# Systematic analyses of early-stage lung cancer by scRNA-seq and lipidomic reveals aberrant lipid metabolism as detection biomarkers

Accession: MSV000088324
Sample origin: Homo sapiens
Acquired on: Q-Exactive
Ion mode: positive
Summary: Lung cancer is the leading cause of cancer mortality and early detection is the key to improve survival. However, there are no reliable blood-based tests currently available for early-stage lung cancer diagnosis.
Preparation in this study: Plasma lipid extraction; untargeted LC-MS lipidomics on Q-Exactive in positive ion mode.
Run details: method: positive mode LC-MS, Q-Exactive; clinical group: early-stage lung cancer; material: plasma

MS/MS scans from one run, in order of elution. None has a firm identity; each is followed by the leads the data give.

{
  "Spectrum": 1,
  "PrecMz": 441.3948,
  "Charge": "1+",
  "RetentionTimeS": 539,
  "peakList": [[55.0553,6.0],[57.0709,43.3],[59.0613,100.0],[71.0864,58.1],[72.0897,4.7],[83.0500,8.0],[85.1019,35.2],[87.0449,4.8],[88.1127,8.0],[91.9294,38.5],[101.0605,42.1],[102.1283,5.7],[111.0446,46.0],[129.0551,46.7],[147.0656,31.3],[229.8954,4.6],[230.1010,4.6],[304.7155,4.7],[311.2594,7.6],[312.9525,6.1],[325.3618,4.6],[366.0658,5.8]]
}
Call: Likely formula C27H52O4 ([M+H]+, ion C27H53O4+). Likely class: Fatty Acyls.
Possible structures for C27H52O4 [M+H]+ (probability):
- CCCCCCCCCCCCCOC(=O)CCCCC(=O)OCCCCCCCC (in silico): 14%
- something else: 86%
Annotated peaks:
- 311.2594 = C19H35O3+
- 147.0656 = C6H11O4+
- 129.0551 = C6H9O3+
- 111.0446 = C6H7O2+
- 101.0605 = C5H9O2+
- 87.0449 = C4H7O2+
- 85.1019 = C6H13+
- 83.0500 = C5H7O+
- 71.0864 = C5H11+
- 57.0709 = C4H9+
- 55.0553 = C4H7+

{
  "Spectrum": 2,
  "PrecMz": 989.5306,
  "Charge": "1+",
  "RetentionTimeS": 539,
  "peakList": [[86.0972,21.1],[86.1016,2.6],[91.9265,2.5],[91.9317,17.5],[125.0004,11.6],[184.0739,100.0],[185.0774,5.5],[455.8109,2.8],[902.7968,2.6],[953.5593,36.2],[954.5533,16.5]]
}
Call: Precursor loses HCl to 953.5593. Fragments with one fitting formula: 86.0972 C5H12N+.

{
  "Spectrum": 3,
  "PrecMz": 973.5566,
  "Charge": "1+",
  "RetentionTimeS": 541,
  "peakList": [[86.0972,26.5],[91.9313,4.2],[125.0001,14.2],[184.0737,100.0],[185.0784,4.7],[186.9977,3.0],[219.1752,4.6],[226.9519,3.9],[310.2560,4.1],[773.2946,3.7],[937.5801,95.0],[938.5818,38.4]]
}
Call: Precursor loses HCl to 937.5801. Fragments with one fitting formula: 86.0972 C5H12N+.

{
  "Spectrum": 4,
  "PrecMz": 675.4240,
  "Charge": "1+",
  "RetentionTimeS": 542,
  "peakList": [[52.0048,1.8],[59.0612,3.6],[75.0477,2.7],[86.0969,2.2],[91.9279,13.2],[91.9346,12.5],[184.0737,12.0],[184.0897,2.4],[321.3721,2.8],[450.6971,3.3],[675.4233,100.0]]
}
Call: Fragments with one fitting formula: 86.0969 C5H12N+, 59.0612 C2H7N2+.

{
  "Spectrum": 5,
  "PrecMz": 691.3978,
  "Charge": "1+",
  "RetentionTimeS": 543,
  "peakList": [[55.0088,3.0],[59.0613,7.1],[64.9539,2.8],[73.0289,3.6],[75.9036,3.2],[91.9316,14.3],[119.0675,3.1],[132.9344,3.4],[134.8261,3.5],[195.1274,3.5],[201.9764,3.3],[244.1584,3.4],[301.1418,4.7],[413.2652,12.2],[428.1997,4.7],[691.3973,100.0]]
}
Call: Fragments with one fitting formula: 73.0289 C3H5O2+, 59.0613 C2H7N2+.

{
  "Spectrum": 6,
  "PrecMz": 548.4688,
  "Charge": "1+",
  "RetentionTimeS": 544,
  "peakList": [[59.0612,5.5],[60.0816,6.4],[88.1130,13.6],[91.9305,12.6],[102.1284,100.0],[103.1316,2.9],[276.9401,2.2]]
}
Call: Fragments with one fitting formula: 102.1284 C6H16N+, 88.1130 C5H14N+, 60.0816 C3H10N+. Tentative formulas, best first: C34H62NO4+ (score 0.73, explains 60%).

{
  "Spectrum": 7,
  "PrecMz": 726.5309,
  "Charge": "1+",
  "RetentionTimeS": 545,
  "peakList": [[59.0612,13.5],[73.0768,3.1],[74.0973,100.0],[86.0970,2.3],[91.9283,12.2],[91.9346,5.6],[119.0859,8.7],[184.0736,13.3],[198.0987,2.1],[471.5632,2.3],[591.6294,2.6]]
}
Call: Fragments with one fitting formula: 119.0859 C9H11+, 74.0973 C4H12N+, 59.0612 C2H7N2+.

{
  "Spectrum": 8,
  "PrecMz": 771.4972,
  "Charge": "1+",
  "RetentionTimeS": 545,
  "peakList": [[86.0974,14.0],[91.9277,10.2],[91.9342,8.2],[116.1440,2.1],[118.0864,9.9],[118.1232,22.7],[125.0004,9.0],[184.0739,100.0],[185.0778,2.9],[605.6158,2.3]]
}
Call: Fragments with one fitting formula: 118.1232 C6H16NO+, 118.0864 C5H12NO2+, 86.0974 C5H12N+.

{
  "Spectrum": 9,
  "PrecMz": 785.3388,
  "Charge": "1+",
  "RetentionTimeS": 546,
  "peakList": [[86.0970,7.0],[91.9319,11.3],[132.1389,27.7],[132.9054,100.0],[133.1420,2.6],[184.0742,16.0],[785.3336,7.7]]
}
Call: Fragments with one fitting formula: 132.1389 C7H18NO+, 86.0970 C5H12N+.

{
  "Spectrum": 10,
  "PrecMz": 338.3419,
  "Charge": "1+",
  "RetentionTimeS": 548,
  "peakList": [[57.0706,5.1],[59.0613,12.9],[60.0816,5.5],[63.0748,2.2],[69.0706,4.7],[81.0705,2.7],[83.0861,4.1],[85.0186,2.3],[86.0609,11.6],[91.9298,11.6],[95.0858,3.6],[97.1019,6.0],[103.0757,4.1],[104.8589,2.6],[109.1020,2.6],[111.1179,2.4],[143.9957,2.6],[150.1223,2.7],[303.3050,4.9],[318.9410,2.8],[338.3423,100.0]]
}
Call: Likely formula C22H43NO ([M+H]+, ion C22H44NO+).
Annotated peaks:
- 338.3423 = C22H44NO+ precursor
- 303.3050 = C22H39+ loss of H2O + NH3
- 111.1179 = C8H15+
- 109.1020 = C8H13+
- 97.1019 = C7H13+
- 95.0858 = C7H11+
- 86.0609 = C4H8NO+
- 83.0861 = C6H11+
- 81.0705 = C6H9+
- 69.0706 = C5H9+
- 60.0816 = C3H10N+
- 57.0706 = C4H9+

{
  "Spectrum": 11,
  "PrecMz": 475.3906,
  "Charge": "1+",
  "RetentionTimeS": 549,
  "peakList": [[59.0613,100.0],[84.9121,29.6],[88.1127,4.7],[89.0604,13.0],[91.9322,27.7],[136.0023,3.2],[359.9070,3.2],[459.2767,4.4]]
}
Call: Fragments with one fitting formula: 89.0604 C4H9O2+, 59.0613 C2H7N2+. Tentative formulas, best first: C29H51N2O3+ (score 0.16, explains 49%).

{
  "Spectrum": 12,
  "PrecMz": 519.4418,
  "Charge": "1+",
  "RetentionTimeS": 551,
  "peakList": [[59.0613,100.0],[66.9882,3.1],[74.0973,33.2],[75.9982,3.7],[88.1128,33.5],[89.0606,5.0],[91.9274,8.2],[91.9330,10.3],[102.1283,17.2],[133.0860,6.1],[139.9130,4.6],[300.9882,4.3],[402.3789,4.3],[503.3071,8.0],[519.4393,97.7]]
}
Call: Tentative composition C31H60NaO4+. This ion alone may not settle the call. Much of the strong signal is not assigned to this ion.

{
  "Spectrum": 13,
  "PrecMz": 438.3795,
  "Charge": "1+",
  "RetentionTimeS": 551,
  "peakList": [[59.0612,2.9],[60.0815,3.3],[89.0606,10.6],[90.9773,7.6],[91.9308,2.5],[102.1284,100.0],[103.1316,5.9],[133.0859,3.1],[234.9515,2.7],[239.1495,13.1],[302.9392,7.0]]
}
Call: Tentative composition C23H52NO6+. Likely class: Organooxygen compounds.
Annotated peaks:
- 239.1495 = C10H23O6+

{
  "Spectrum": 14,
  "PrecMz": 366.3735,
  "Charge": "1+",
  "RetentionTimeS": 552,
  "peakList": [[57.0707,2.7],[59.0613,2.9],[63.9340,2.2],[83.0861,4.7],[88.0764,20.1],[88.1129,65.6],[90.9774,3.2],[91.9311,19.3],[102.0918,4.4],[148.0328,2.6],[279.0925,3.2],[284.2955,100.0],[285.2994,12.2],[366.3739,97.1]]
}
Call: Likely formula C24H47NO ([M+H]+, ion C24H48NO+).
Possible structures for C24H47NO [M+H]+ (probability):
- N-cyclohexyloctadecanamide, CCCCCCCCCCCCCCCCCC(=O)NC1CCCCC1: 30%
- amylamine-C19:1, CCCCCCCCC=CCCCCCCCCC(=O)NCCCCC: 4%
- something else: 66%
Annotated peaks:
- 366.3739 = C24H48NO+ precursor
- 284.2955 = C18H38NO+ loss of C6H10
- 102.0918 = C5H12NO+
- 88.1129 = C5H14N+
- 88.0764 = C4H10NO+
- 83.0861 = C6H11+

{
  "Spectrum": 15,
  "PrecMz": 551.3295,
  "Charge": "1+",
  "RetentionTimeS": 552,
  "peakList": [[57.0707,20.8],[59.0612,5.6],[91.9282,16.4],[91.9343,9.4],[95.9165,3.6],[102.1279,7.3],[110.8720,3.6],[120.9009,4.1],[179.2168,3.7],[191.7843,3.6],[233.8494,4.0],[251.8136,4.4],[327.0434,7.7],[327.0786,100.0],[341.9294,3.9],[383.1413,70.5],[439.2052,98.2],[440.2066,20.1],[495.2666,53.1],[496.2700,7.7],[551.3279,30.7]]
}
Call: Tentatively bis(2,4-ditert-butylphenyl) phenyl phosphate, CC(C)(C)c1ccc(OP(=O)(Oc2ccccc2)Oc2ccc(C(C)(C)C)cc2C(C)(C)C)c(C(C)(C)C)c1 (C34H47O4P, [M+H]+). Likely class: Organic phosphoric acids and derivatives.
Possible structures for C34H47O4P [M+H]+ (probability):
- bis(2,4-ditert-butylphenyl) phenyl phosphate, CC(C)(C)c1ccc(OP(=O)(Oc2ccccc2)Oc2ccc(C(C)(C)C)cc2C(C)(C)C)c(C(C)(C)C)c1: 67%
- something else: 33%
Annotated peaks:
- 551.3279 = C34H48O4P+ precursor
- 495.2666 = C30H40O4P+ loss of C4H8
- 439.2052 = C26H32O4P+
- 383.1413 = C22H24O4P+
- 327.0786 = C18H16O4P+
- 57.0707 = C4H9+

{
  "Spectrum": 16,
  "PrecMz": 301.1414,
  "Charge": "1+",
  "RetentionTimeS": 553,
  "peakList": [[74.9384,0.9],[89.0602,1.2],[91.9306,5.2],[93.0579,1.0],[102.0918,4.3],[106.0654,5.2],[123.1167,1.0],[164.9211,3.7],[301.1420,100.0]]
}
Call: Fragments with one fitting formula: 106.0654 C7H8N+, 89.0602 C4H9O2+. Often a marker: 89.0602 (polyethylene glycol unit); isomers are possible.

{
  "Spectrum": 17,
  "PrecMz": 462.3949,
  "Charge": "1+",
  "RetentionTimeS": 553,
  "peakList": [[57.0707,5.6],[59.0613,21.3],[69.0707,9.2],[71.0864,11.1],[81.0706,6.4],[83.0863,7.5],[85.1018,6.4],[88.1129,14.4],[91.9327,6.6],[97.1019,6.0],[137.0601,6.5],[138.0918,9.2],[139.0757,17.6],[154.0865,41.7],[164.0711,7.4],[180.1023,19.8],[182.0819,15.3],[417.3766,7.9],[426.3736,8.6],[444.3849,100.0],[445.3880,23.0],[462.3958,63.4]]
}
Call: Tentative composition C29H52NO3+. This scan alone may not settle the call.
Annotated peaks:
- 462.3958 = C29H52NO3+ precursor
- 444.3849 = C29H50NO2+ loss of H2O
- 426.3736 = C29H48NO+ loss of 2 H2O
- 417.3766 = C28H49O2+ loss of CH3NO
- 182.0819 = C9H12NO3+
- 180.1023 = C10H14NO2+
- 164.0711 = C9H10NO2+
- 154.0865 = C8H12NO2+
- 139.0757 = C8H11O2+
- 138.0918 = C8H12NO+
- 137.0601 = C8H9O2+
- 97.1019 = C7H13+
- 88.1129 = C5H14N+
- 85.1018 = C6H13+
- 83.0863 = C6H11+
- 81.0706 = C6H9+
- 71.0864 = C5H11+
- 69.0707 = C5H9+
- 57.0707 = C4H9+

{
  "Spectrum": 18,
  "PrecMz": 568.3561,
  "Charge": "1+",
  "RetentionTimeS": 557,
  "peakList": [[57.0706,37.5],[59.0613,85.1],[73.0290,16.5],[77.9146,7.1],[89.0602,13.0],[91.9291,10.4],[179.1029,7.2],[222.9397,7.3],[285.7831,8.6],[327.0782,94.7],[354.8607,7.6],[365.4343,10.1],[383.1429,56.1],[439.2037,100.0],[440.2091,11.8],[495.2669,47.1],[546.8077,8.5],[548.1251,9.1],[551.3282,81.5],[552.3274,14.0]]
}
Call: Likely formula C34H47O4P ([M+NH4]+, ion C34H51NO4P+). Likely class: Organic phosphoric acids and derivatives.
Possible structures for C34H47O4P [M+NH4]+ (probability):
- bis(2,4-ditert-butylphenyl) phenyl phosphate, CC(C)(C)c1ccc(OP(=O)(Oc2ccccc2)Oc2ccc(C(C)(C)C)cc2C(C)(C)C)c(C(C)(C)C)c1: 44%
- CC(C)(C)c1ccc(OP(=O)(Oc2ccc(C(C)(C)C)cc2)Oc2ccc(C(C)(C)C)cc2C(C)(C)C)cc1 (in silico): 4%
- something else: 52%
Annotated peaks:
- 552.3274 = C33H47NO4P+ loss of CH4
- 551.3282 = C34H48O4P+ loss of NH3
- 495.2669 = C30H40O4P+ loss of C4H11N
- 439.2037 = C26H32O4P+
- 383.1429 = C22H24O4P+
- 327.0782 = C18H16O4P+
- 57.0706 = C4H9+

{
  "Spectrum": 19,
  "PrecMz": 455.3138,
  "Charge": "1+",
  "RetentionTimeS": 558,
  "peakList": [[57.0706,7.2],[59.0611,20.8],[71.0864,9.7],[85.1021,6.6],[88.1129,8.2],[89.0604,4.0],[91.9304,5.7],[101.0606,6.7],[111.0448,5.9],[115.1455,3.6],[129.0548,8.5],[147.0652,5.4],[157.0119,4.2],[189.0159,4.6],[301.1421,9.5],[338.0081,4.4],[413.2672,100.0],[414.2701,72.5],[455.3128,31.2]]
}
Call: Tentative composition C27H44NaO4+.
Possible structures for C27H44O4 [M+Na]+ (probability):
- 1-O-hexadecyl 2-O-propan-2-yl benzene-1,2-dicarboxylate, CCCCCCCCCCCCCCCCOC(=O)c1ccccc1C(=O)OC(C)C: 29%
- something else: 71%
Annotated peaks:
- 455.3128 = C27H44NaO4+ precursor
- 413.2672 = C24H38NaO4+ loss of C3H6
- 301.1421 = C16H22NaO4+
- 189.0159 = C8H6NaO4+
- 147.0652 = C6H11O4+
- 129.0548 = C6H9O3+
- 111.0448 = C6H7O2+
- 101.0606 = C5H9O2+
- 85.1021 = C6H13+
- 71.0864 = C5H11+
- 57.0706 = C4H9+

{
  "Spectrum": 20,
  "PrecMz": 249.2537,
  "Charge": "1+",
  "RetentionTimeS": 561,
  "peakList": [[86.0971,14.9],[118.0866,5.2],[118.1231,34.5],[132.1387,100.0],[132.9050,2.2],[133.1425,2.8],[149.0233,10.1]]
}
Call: Fragments with one fitting formula: 132.1387 C7H18NO+, 118.1231 C6H16NO+.

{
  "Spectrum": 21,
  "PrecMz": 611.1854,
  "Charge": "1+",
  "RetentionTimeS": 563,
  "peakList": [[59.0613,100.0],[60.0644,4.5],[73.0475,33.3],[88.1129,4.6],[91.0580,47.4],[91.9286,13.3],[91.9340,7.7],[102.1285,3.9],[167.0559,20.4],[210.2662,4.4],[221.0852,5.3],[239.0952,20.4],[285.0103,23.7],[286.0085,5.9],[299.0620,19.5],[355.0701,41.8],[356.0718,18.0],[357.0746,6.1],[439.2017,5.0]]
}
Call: Likely siloxane background ion.

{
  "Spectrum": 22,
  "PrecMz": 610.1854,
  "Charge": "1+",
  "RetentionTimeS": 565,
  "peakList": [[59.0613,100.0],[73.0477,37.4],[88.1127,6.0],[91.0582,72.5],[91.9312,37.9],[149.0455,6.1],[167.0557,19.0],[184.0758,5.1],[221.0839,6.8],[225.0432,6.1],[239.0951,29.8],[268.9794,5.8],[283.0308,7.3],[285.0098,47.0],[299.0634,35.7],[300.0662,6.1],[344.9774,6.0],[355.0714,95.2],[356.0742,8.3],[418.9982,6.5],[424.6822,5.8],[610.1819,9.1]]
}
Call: Likely siloxane background ion.
